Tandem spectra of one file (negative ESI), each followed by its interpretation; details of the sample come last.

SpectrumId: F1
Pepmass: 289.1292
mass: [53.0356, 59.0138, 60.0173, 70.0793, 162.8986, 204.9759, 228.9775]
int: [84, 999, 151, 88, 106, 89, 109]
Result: Tentative composition C13H21O7-. This scan alone may not settle the call. The spectrum may be mixed. It comes off at 18.3 min. Collision energy 30.
Assigned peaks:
- 59.0138 C2H3O2-

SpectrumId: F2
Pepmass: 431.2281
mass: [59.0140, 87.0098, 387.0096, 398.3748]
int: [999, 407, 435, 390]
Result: The ion is C21H35O9-. This scan alone may not settle the call. It comes off at 18.3 min. Collision energy 30.

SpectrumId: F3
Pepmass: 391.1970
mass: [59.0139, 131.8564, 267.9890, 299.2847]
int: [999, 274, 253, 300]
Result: Tentative composition C18H31O9-. It comes off at 18.3 min. Collision energy 30.
Assigned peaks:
- 59.0139 C2H3O2-

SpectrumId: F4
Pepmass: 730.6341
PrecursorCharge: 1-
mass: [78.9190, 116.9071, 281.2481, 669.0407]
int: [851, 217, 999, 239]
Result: Tentative composition C46H84NO5-. Some main peaks are unassigned, so the spectrum may be mixed. It comes off at 18.3 min. Collision energy 30.

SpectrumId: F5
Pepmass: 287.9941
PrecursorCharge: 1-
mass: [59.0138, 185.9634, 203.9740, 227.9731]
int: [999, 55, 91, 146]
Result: Ranked ion formulas (unconfirmed): C10H8Cl2N3O3- 0.24. Losses from the precursor: C2H4O2 to 227.9731. It comes off at 18.3 min. Collision energy 30.

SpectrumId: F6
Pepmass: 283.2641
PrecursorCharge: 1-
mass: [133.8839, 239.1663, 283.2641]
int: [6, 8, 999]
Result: Tentative composition C18H35O2-. This scan alone may not settle the call. It comes off at 18.3 min. Collision energy 30.

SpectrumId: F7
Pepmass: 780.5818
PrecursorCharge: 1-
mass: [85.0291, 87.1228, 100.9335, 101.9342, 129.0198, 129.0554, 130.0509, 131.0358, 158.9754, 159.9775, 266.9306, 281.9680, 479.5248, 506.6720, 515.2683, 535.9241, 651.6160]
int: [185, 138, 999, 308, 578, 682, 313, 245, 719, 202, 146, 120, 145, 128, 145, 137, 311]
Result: No annotation. It comes off at 18.3 min. Collision energy 30.

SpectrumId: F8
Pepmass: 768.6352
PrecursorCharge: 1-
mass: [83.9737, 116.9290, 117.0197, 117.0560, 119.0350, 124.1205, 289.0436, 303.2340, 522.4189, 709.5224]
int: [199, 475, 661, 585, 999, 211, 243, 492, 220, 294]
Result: Tentative composition C45H86NO8-. It comes off at 18.3 min. Collision energy 30.
Assigned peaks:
- 119.0350 C4H7O4-
- 117.0560 C5H9O3-
- 117.0197 C4H5O4-

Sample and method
Sample origin: Caenorhabditis elegans
Mass spectrometer: Thermo Orbitrap ID-X Tribrid
Genotype: wild type
Medium: NGM plates with OP50, 51 mM NaCl
Time: day 1 adult
Method: negative mode lipidomics, C18
Material: whole worms (day 1 adults)
Sample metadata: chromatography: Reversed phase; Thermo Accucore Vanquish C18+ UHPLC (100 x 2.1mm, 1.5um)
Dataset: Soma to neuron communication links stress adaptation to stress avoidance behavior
